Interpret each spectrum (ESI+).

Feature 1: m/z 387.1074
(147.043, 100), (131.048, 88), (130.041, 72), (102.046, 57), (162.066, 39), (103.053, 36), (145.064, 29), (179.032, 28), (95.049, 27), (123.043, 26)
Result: Likely formula C20H18O8 ([M+H]+, ion C20H19O8+). Class: Coumarinolignans. tR 13.0 min.
Annotated peaks: 95.049: C6H7O+; 103.053: C8H7+; 123.043: C7H7O2+; 131.048: C9H7O+; 145.064: C10H9O+; 147.043: C9H7O2+; 179.032: C9H7O4+
Ranked candidates for C20H18O8 [M+H]+: Cleomiscosin B, COc1cc(C2Oc3c(c(OC)cc4ccc(=O)oc34)OC2CO)ccc1O 0.30; Cleomiscosin A, COc1cc(C2Oc3c(OC)cc4ccc(=O)oc4c3OC2CO)ccc1O 0.25; COc1cc(O)cc(C2Oc3c(c(OC)cc4ccc(=O)oc34)OC2CO)c1 0.03; not listed 0.42

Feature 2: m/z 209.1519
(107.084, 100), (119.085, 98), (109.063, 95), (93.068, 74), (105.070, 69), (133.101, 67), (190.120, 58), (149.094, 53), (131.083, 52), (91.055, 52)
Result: Likely formula C13H20O2 ([M+H]+, ion C13H21O2+). tR 13.0 min.
Annotated peaks: 91.055: C7H7+; 93.068: C7H9+; 105.070: C8H9+; 107.084: C8H11+; 109.063: C7H9O+; 119.085: C9H11+ loss of C4H10O2

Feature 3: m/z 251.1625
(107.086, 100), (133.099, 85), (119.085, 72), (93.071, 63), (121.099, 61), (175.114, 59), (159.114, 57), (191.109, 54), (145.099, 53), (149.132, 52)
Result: Likely formula C15H22O3 ([M+H]+, ion C15H23O3+). tR 13.0 min.
Annotated peaks: 93.071: C7H9+; 107.086: C8H11+; 119.085: C9H11+; 149.132: C11H17+
Ranked candidates for C15H22O3 [M+H]+: Nardosinone, CC1CCC=C2C(=O)CC3OOC(C)(C)C3C21C 0.10; CC1=C2C3OC(=O)C(C)C3(O)CCC2(C)CCC1 0.04; CC1=CC23OOC(=O)C(C)C2CCC(C)C3CC1 0.04; not listed 0.82

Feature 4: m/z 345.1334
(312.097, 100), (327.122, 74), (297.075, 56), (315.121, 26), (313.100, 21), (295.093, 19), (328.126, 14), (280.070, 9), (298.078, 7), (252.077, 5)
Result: Likely formula C19H20O6 ([M+H]+, ion C19H21O6+). tR 13.1 min.
Annotated peaks: 295.093: C18H15O4+ loss of CH6O2; 297.075: C17H13O5+ loss of C2H8O; 315.121: C18H19O5+ loss of CH2O; 327.122: C19H19O5+ loss of H2O

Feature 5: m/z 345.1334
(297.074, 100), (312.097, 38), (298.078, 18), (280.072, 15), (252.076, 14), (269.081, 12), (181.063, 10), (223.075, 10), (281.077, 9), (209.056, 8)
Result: Ion formula probably C19H21O6+. tR 13.1 min.
Annotated peaks: 181.063: C13H9O+; 223.075: C15H11O2+; 269.081: C16H13O4+ loss of C3H8O2; 281.077: C17H13O4+ loss of C2H8O2; 297.074: C17H13O5+ loss of C2H8O

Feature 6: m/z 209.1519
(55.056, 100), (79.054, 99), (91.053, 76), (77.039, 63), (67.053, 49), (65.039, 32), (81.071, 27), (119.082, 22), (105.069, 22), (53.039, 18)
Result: Composition C13H21O2+; not identified further. tR 13.2 min.
Annotated peaks: 53.039: C4H5+; 65.039: C5H5+; 67.053: C5H7+; 77.039: C6H5+; 79.054: C6H7+; 81.071: C6H9+; 91.053: C7H7+; 105.069: C8H9+

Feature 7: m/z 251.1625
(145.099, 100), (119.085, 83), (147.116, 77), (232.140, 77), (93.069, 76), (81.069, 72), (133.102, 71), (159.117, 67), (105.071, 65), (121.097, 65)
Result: Likely formula C15H22O3 ([M+H]+, ion C15H23O3+). tR 13.2 min.
Annotated peaks: 81.069: C6H9+; 93.069: C7H9+; 119.085: C9H11+; 147.116: C11H15+; 159.117: C12H15+ loss of C3H8O3

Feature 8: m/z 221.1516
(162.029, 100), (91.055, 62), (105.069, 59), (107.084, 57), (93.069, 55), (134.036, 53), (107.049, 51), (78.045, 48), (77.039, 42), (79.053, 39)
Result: Composition C14H21O2+; not identified further. A better scan would help confirm this. tR 13.2 min.
Annotated peaks: 77.039: C6H5+; 79.053: C6H7+; 91.055: C7H7+; 93.069: C7H9+; 105.069: C8H9+; 107.049: C7H7O+; 107.084: C8H11+

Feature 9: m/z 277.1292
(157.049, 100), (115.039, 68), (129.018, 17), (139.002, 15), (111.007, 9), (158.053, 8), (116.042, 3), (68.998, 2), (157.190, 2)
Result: Tentatively Triethyl citrate, CCOC(=O)CC(O)(CC(=O)OCC)C(=O)OCC or a related isomer (C12H20O7, [M+H]+). A better scan would help confirm this. tR 13.3 min.
Annotated peaks: 111.007: C5H3O3+; 115.039: C5H7O3+; 129.018: C5H5O4+; 157.049: C7H9O4+
Ranked candidates for C12H20O7 [M+H]+: Triethyl citrate, CCOC(=O)CC(O)(CC(=O)OCC)C(=O)OCC 0.31; 2,5-diethoxy-3-ethoxycarbonyl-5-oxopentanoic acid, CCOC(=O)CC(C(=O)OCC)C(OCC)C(=O)O 0.03; not listed 0.66

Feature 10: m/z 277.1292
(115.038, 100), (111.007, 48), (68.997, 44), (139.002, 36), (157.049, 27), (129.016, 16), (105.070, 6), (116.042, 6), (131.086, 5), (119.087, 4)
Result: [M+H]+ of C12H20O7; probably Triethyl citrate, CCOC(=O)CC(O)(CC(=O)OCC)C(=O)OCC or a near isomer. A better scan would help confirm this. tR 13.3 min.
Annotated peaks: 68.997: C3HO2+; 105.070: C8H9+; 111.007: C5H3O3+; 115.038: C5H7O3+; 129.016: C5H5O4+; 157.049: C7H9O4+
Ranked candidates for C12H20O7 [M+H]+: Triethyl citrate, CCOC(=O)CC(O)(CC(=O)OCC)C(=O)OCC 0.40; 2,5-diethoxy-3-ethoxycarbonyl-5-oxopentanoic acid, CCOC(=O)CC(C(=O)OCC)C(OCC)C(=O)O 0.04; CCOC(=O)C1OC(C)(OCC)OC1C(=O)OCC 0.03; not listed 0.53

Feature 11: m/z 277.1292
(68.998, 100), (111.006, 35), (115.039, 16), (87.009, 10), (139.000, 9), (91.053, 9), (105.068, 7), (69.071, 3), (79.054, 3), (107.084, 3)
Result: [M+H]+ of C12H20O7; probably Triethyl citrate, CCOC(=O)CC(O)(CC(=O)OCC)C(=O)OCC or a near isomer. A better scan would help confirm this. tR 13.3 min.
Annotated peaks: 68.998: C3HO2+; 87.009: C3H3O3+; 91.053: C7H7+; 105.068: C8H9+; 111.006: C5H3O3+; 115.039: C5H7O3+
Ranked candidates for C12H20O7 [M+H]+: Triethyl citrate, CCOC(=O)CC(O)(CC(=O)OCC)C(=O)OCC 0.36; 2,5-diethoxy-3-ethoxycarbonyl-5-oxopentanoic acid, CCOC(=O)CC(C(=O)OCC)C(OCC)C(=O)O 0.04; not listed 0.60

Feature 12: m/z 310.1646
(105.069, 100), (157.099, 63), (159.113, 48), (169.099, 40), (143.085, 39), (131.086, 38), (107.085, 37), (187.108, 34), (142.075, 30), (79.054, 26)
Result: Composition C16H24NO5+; not identified further. A better scan would help confirm this. tR 13.3 min.
Annotated peaks: 79.054: C6H7+; 105.069: C8H9+; 107.085: C8H11+; 143.085: C11H11+; 157.099: C12H13+; 169.099: C13H13+

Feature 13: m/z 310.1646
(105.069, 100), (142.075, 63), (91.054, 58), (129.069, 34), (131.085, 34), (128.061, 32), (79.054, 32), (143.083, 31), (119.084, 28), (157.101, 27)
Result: Ion formula probably C16H24NO5+. tR 13.3 min.
Annotated peaks: 79.054: C6H7+; 91.054: C7H7+; 105.069: C8H9+; 119.084: C9H11+; 157.101: C12H13+

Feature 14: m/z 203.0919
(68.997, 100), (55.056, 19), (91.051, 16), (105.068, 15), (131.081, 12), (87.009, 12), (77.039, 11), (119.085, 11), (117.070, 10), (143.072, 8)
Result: Formula: undetermined. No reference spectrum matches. tR 13.3 min.

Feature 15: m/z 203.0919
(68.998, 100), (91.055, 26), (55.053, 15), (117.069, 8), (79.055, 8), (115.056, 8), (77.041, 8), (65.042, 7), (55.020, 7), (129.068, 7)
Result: By mass alone: 79.055 C6H7+, 55.053 C4H7+. Formula candidates: C9H15O5+ (49% of fragment height). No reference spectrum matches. tR 13.3 min.

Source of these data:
Organism or sample type: Sarcandra hainanensis
MS platform: 6520B Q-TOF LC/MS
Material: plant extract
Title: UPLC-MS/MS data of Sarcandra hainanensis extract
Repository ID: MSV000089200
